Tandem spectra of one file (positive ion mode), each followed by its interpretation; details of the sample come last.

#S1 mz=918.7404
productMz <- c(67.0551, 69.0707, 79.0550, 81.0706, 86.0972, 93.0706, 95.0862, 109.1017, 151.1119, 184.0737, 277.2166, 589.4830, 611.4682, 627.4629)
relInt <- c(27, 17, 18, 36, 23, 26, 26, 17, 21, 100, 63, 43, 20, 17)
Low-mass fragments fit 109.1017 C8H13+, 95.0862 C7H11+, 93.0706 C7H9+, 86.0972 C5H12N+, 81.0706 C6H9+, 79.0550 C6H7+, 69.0707 C5H9+, 67.0551 C5H7+. Retention 638 s.

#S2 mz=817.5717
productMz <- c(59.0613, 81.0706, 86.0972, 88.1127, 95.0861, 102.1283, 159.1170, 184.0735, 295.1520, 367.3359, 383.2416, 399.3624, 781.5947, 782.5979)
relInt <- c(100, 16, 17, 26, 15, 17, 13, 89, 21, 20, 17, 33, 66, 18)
Low-mass fragments fit 159.1170 C12H15+, 102.1283 C6H16N+, 95.0861 C7H11+, 88.1127 C5H14N+, 86.0972 C5H12N+, 81.0706 C6H9+, 59.0613 C2H7N2+. Retention 646 s.

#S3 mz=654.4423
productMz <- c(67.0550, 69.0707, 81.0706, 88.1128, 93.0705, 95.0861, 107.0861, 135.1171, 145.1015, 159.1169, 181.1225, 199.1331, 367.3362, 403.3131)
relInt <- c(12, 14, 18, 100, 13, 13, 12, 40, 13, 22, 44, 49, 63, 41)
Low-mass fragments fit 159.1169 C12H15+, 145.1015 C11H13+, 135.1171 C10H15+, 107.0861 C8H11+, 95.0861 C7H11+, 93.0705 C7H9+, 88.1128 C5H14N+, 81.0706 C6H9+, 69.0707 C5H9+, 67.0550 C5H7+. Retention 646 s.

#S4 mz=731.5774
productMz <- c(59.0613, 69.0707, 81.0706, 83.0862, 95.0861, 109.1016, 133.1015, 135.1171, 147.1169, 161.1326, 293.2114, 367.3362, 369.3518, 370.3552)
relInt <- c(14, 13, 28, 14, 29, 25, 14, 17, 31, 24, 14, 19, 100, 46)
Tentative formulas, best first: C40H79N2O9+ 0.15. Low-mass fragments fit 161.1326 C12H17+, 147.1169 C11H15+, 135.1171 C10H15+, 133.1015 C10H13+, 109.1016 C8H13+, 95.0861 C7H11+, 83.0862 C6H11+, 81.0706 C6H9+, 69.0707 C5H9+, 59.0613 C2H7N2+. Retention 650 s.

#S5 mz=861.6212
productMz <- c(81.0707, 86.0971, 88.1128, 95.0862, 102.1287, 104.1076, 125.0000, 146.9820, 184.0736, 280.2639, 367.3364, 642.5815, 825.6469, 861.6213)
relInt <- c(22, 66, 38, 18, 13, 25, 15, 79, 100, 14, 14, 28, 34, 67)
Precursor loses HCl to 825.6469. Low-mass fragments fit 104.1076 C5H14NO+, 102.1287 C6H16N+, 95.0862 C7H11+, 88.1128 C5H14N+, 86.0971 C5H12N+, 81.0707 C6H9+. Possible markers: 104.1076 (choline). Retention 658 s.

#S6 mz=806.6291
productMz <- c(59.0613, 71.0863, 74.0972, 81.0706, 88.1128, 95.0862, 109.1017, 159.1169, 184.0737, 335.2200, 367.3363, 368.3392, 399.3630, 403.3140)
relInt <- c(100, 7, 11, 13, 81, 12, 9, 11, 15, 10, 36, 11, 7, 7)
Low-mass fragments fit 159.1169 C12H15+, 109.1017 C8H13+, 95.0862 C7H11+, 88.1128 C5H14N+, 81.0706 C6H9+, 74.0972 C4H12N+, 71.0863 C5H11+, 59.0613 C2H7N2+. Retention 661 s.

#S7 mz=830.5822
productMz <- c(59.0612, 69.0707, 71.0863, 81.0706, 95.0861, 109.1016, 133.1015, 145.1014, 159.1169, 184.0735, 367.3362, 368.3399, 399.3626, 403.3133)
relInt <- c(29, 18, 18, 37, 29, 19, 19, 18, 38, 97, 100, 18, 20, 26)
Low-mass fragments fit 159.1169 C12H15+, 145.1014 C11H13+, 133.1015 C10H13+, 109.1016 C8H13+, 95.0861 C7H11+, 81.0706 C6H9+, 71.0863 C5H11+, 69.0707 C5H9+, 59.0612 C2H7N2+. Retention 663 s.

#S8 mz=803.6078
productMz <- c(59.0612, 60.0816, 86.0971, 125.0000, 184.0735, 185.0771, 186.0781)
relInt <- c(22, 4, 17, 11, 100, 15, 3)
Low-mass fragments fit 86.0971 C5H12N+, 59.0612 C2H7N2+. Retention 668 s.

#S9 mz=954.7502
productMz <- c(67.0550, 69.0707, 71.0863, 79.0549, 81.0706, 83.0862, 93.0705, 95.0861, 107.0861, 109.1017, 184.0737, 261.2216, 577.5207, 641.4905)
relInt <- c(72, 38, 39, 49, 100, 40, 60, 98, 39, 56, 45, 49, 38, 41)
Low-mass fragments fit 109.1017 C8H13+, 107.0861 C8H11+, 95.0861 C7H11+, 93.0705 C7H9+, 83.0862 C6H11+, 81.0706 C6H9+, 79.0549 C6H7+, 71.0863 C5H11+, 69.0707 C5H9+, 67.0550 C5H7+. Retention 674 s.

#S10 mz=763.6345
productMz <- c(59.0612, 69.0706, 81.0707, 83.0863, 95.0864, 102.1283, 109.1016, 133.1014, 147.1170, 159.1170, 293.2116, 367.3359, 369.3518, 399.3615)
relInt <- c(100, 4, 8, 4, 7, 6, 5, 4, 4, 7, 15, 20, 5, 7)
Best ion formula, uncertain: C49H83N2O4+. Another ion of the same compound would help confirm this. Retention 677 s.
Peaks:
59.0612 = C2H7N2+
69.0706 = C5H9+
81.0707 = C6H9+
83.0863 = C6H11+
95.0864 = C7H11+
102.1283 = C6H16N+
109.1016 = C8H13+
147.1170 = C11H15+
159.1170 = C12H15+
293.2116 = C18H29O3+
369.3518 = C27H45+

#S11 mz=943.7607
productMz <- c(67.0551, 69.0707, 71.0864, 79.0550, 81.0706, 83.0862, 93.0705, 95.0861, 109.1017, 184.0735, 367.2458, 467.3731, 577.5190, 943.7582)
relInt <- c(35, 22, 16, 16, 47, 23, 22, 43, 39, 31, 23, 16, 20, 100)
Low-mass fragments fit 109.1017 C8H13+, 95.0861 C7H11+, 93.0705 C7H9+, 83.0862 C6H11+, 81.0706 C6H9+, 79.0550 C6H7+, 71.0864 C5H11+, 69.0707 C5H9+, 67.0551 C5H7+. Retention 680 s.

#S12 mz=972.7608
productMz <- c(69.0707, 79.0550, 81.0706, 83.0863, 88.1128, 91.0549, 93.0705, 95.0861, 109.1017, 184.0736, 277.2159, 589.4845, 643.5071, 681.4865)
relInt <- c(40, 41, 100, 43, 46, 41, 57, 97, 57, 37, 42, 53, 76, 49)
Low-mass fragments fit 109.1017 C8H13+, 95.0861 C7H11+, 93.0705 C7H9+, 91.0549 C7H7+, 88.1128 C5H14N+, 83.0863 C6H11+, 81.0706 C6H9+, 79.0550 C6H7+, 69.0707 C5H9+. Possible markers: 91.0549 (benzyl or tropylium). Retention 685 s.

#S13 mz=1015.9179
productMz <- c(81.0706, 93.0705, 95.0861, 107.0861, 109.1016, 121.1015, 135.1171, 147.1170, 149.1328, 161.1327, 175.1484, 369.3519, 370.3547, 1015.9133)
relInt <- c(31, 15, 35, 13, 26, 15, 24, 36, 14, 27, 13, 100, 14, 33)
Low-mass fragments fit 161.1327 C12H17+, 149.1328 C11H17+, 147.1170 C11H15+, 135.1171 C10H15+, 121.1015 C9H13+, 109.1016 C8H13+, 107.0861 C8H11+, 95.0861 C7H11+, 93.0705 C7H9+, 81.0706 C6H9+. Retention 708 s.

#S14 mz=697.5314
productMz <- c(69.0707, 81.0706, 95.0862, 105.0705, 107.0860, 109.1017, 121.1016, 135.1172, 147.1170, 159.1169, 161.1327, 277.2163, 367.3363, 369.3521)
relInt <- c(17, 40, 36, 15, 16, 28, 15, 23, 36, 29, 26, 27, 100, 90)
Low-mass fragments fit 161.1327 C12H17+, 159.1169 C12H15+, 147.1170 C11H15+, 135.1172 C10H15+, 121.1016 C9H13+, 109.1017 C8H13+, 107.0860 C8H11+, 105.0705 C8H9+, 95.0862 C7H11+, 81.0706 C6H9+, 69.0707 C5H9+. Retention 711 s.

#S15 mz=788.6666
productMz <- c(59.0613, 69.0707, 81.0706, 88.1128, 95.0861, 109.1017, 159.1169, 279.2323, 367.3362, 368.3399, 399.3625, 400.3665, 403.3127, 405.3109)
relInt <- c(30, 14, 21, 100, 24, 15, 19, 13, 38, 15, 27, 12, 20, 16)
Low-mass fragments fit 159.1169 C12H15+, 109.1017 C8H13+, 95.0861 C7H11+, 88.1128 C5H14N+, 81.0706 C6H9+, 69.0707 C5H9+, 59.0613 C2H7N2+. Retention 717 s.

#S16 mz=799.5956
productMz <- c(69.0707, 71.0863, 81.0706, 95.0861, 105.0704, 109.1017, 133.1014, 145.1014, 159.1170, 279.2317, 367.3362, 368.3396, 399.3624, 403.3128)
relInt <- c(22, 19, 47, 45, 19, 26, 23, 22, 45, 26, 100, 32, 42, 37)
Low-mass fragments fit 159.1170 C12H15+, 145.1014 C11H13+, 133.1014 C10H13+, 109.1017 C8H13+, 105.0704 C8H9+, 95.0861 C7H11+, 81.0706 C6H9+, 71.0863 C5H11+, 69.0707 C5H9+. Retention 720 s.

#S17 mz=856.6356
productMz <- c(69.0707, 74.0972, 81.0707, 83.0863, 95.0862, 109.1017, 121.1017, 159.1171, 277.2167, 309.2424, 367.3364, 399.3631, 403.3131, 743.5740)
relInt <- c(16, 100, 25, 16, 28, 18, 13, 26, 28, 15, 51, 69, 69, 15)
Low-mass fragments fit 159.1171 C12H15+, 121.1017 C9H13+, 109.1017 C8H13+, 95.0862 C7H11+, 83.0863 C6H11+, 81.0707 C6H9+, 74.0972 C4H12N+, 69.0707 C5H9+. Retention 730 s.

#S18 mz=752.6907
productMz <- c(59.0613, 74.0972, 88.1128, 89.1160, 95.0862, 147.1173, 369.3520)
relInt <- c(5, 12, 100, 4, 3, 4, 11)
Best ion formula, uncertain: C50H90NO3+. Retention 740 s.
Peaks:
369.3520 = C27H45+

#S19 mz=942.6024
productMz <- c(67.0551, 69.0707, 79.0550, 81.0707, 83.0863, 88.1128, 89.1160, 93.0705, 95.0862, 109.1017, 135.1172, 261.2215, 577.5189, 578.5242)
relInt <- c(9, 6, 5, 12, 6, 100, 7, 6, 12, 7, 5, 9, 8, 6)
Low-mass fragments fit 109.1017 C8H13+, 95.0862 C7H11+, 93.0705 C7H9+, 88.1128 C5H14N+, 83.0863 C6H11+, 81.0707 C6H9+, 79.0550 C6H7+, 69.0707 C5H9+, 67.0551 C5H7+. Retention 743 s.

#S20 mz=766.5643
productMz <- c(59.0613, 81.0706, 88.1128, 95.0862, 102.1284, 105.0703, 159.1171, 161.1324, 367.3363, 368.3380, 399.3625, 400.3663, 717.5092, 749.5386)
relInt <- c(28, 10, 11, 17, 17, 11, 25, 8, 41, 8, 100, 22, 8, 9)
Low-mass fragments fit 159.1171 C12H15+, 105.0703 C8H9+, 102.1284 C6H16N+, 95.0862 C7H11+, 88.1128 C5H14N+, 81.0706 C6H9+, 59.0613 C2H7N2+. Retention 767 s.

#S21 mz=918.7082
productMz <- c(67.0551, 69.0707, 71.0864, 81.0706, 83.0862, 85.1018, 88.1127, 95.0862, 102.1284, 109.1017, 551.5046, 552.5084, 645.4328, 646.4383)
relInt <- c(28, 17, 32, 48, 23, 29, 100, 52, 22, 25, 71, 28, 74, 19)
Low-mass fragments fit 109.1017 C8H13+, 102.1284 C6H16N+, 95.0862 C7H11+, 88.1127 C5H14N+, 85.1018 C6H13+, 83.0862 C6H11+, 81.0706 C6H9+, 71.0864 C5H11+, 69.0707 C5H9+, 67.0551 C5H7+. Retention 770 s.

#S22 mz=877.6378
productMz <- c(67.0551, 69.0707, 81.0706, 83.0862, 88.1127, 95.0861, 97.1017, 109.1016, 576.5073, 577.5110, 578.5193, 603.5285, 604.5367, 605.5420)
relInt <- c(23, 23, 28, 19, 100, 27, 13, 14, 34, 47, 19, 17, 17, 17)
Low-mass fragments fit 109.1016 C8H13+, 97.1017 C7H13+, 95.0861 C7H11+, 88.1127 C5H14N+, 83.0862 C6H11+, 81.0706 C6H9+, 69.0707 C5H9+, 67.0551 C5H7+. Retention 777 s.

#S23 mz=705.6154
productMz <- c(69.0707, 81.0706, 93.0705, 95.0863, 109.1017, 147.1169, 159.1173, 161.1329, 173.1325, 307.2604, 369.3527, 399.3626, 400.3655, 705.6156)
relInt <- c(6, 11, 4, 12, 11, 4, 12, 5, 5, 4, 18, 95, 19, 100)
Best ion formula, uncertain: C46H82NaO3+. Retention 818 s.
Peaks:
69.0707 = C5H9+
81.0706 = C6H9+
93.0705 = C7H9+
95.0863 = C7H11+
109.1017 = C8H13+
147.1169 = C11H15+
159.1173 = C12H15+
161.1329 = C12H17+
173.1325 = C13H17+
307.2604 = C18H36NaO2+
705.6156 = C46H82NaO3+ (precursor)

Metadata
Organism: Homo sapiens
Material: plasma
Extract: chloroform/methanol (2:1)
Project: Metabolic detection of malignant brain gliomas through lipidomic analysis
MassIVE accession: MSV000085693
